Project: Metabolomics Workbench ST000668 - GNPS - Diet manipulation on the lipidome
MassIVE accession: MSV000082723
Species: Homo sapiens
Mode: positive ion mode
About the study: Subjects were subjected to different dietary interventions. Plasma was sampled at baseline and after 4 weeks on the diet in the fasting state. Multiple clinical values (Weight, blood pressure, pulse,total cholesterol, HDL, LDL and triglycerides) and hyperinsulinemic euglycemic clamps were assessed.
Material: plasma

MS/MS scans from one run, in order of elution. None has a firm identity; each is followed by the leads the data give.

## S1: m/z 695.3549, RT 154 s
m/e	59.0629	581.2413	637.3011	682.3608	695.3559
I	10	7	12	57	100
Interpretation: Tentative composition C35H57N2O8P2+. Another ion of the same compound would help confirm this.

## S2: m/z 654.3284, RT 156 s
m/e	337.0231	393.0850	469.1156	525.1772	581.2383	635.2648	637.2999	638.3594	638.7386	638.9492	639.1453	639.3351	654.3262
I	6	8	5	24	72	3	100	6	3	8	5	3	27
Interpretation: Tentatively CC(C)(C)c1ccc(OP2(=O)OCC3(CO2)COP(=O)(Oc2ccc(C(C)(C)C)cc2C(C)(C)C)OC3)c(C(C)(C)C)c1 (C33H50O8P2, [M+NH4]+).
Ranked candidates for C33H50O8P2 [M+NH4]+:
- CC(C)(C)c1ccc(OP2(=O)OCC3(CO2)COP(=O)(Oc2ccc(C(C)(C)C)cc2C(C)(C)C)OC3)c(C(C)(C)C)c1, p=0.63
- none of these, p=0.37
Peaks:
- 337.0231 = C11H15O8P2+
- 393.0850 = C15H23O8P2+
- 469.1156 = C21H27O8P2+
- 525.1772 = C25H35O8P2+
- 581.2383 = C29H43O8P2+ (loss of C4H11N)
- 637.2999 = C33H51O8P2+ (loss of NH3)
- 654.3262 = C33H54NO8P2+ precursor

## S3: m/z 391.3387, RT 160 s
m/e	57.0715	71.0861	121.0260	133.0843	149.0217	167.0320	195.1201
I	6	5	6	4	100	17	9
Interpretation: Tentative composition C22H47O5+. Another ion of the same compound would help confirm this. Some main peaks are unassigned, so the spectrum may be mixed.

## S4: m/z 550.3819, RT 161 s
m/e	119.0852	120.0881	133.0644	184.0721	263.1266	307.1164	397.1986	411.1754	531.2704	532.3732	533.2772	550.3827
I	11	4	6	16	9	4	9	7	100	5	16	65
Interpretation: Tentative composition C28H57NO7P+. Some main peaks are unassigned, so the spectrum may be mixed.

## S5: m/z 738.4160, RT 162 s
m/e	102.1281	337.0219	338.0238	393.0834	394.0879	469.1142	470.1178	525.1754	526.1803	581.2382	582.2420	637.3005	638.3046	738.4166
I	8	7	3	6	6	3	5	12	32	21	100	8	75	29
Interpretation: Fragments with one fitting formula: 102.1281 C6H16N+. Ranked ion formulas (unconfirmed): C42H60NO10+ (91% of fragment height).

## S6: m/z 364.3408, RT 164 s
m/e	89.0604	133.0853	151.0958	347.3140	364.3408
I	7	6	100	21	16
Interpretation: Likely 2-[2-(2-tetradecoxyethoxy)ethoxy]ethanol, CCCCCCCCCCCCCCOCCOCCOCCO or a close isomer (C20H42O4, [M+NH4]+). Class: Organooxygen compounds.
Ranked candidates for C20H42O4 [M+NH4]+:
- 2-[2-(2-tetradecoxyethoxy)ethoxy]ethanol, CCCCCCCCCCCCCCOCCOCCOCCO, p=0.72
- none of these, p=0.28
Peaks:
- 151.0958 = C6H15O4+
- 347.3140 = C20H43O4+ (loss of NH3)
- 364.3408 = C20H46NO4+ precursor

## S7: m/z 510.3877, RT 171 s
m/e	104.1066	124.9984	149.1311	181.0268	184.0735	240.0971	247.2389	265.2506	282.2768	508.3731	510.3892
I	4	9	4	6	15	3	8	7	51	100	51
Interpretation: Tentative composition C26H57NO6P+. A better scan would help confirm this.

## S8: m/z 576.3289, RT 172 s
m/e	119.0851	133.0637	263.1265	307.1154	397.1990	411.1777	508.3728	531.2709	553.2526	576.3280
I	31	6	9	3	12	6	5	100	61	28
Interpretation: Losses from the precursor: C2H7N to 531.2709. Fragments with one fitting formula: 119.0851 C9H11+.

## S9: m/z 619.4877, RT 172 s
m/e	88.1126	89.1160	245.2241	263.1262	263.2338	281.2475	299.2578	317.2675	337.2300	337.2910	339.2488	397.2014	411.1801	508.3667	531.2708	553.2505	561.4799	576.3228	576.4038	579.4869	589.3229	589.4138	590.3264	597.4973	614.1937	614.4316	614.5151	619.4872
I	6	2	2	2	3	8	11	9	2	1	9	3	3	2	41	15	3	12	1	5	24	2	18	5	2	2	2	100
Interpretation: Tentative composition C36H68NaO6+. Another ion of the same compound would help confirm this.

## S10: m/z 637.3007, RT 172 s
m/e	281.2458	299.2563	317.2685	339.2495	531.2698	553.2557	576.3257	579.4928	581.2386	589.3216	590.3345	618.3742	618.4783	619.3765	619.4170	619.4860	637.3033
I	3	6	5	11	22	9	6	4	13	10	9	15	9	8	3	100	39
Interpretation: Tentative composition C33H51O8P2+. Another ion of the same compound would help confirm this. Some main peaks are unassigned, so the spectrum may be mixed.

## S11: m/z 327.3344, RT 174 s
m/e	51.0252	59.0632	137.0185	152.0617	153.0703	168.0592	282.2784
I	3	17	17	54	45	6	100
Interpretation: Likely formula C20H42N2O ([M+H]+, ion C20H43N2O+).

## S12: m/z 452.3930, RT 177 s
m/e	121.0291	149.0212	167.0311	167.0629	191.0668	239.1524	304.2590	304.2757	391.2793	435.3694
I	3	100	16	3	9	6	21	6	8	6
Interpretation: Tentative composition C24H54NO6+. A better scan would help confirm this. Some main peaks are unassigned, so the spectrum may be mixed.

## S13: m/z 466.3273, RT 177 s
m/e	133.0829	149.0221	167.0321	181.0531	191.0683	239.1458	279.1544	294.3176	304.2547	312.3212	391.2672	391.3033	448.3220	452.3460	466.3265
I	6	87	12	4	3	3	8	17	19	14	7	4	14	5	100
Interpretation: The ion is C23H49NO6P+. A better scan would help confirm this.
Peaks:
- 149.0221 = C8H5O3+
- 466.3265 = C23H49NO6P+ precursor

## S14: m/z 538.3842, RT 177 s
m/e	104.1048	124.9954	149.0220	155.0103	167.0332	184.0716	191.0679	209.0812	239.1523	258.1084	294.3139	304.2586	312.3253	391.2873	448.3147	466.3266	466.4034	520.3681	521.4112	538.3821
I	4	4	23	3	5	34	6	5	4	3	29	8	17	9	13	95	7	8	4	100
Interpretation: A weak lead: LPC 19:0, C27H56NO7P, [M+H]+.
Peaks:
- 149.0220 = C8H5O3+
- 167.0332 = C8H7O4+
- 184.0716 = C9H12O4+•
- 209.0812 = C11H13O4+
- 294.3139 = C20H40N+
- 312.3253 = C20H42NO+
- 466.3266 = C23H49NO6P+ (loss of C4H8O)
- 538.3821 = C27H57NO7P+ precursor

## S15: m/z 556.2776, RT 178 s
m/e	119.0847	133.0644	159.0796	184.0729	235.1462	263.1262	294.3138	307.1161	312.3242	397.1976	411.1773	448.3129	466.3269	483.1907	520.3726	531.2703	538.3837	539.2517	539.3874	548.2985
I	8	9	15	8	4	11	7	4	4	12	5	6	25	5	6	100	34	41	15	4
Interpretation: Losses from the precursor: NH3 to 539.2517. Fragments with one fitting formula: 119.0847 C9H11+.

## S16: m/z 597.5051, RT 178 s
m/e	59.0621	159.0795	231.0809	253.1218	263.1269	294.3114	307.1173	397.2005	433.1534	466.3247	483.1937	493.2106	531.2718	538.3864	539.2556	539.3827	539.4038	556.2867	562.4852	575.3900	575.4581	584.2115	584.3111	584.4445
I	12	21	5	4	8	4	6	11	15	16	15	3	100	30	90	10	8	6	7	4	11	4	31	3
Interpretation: Tentative composition C36H69O6+. Another ion of the same compound would help confirm this. Some main peaks are unassigned, so the spectrum may be mixed.

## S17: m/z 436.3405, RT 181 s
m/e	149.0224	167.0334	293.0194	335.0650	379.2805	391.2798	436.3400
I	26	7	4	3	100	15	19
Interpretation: The ion is C26H46NO4+. A better scan would help confirm this. Some main peaks are unassigned, so the spectrum may be mixed.

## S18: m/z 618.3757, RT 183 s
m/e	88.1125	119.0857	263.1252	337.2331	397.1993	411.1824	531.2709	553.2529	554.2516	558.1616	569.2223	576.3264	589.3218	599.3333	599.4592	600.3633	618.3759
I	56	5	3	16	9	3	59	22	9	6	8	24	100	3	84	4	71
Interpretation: Fragments with one fitting formula: 119.0857 C9H11+, 88.1125 C5H14N+.

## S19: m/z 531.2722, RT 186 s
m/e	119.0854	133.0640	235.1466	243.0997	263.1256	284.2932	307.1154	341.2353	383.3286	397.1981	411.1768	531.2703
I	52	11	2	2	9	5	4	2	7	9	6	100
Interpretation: Tentative composition C33H39O6+. Another ion of the same compound would help confirm this.
Peaks:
- 119.0854 = C9H11+
- 133.0640 = C9H9O+
- 235.1466 = C18H19+
- 263.1256 = C15H19O4+
- 307.1154 = C16H19O6+
- 397.1981 = C24H29O5+
- 411.1768 = C24H27O6+
- 531.2703 = C33H39O6+ precursor
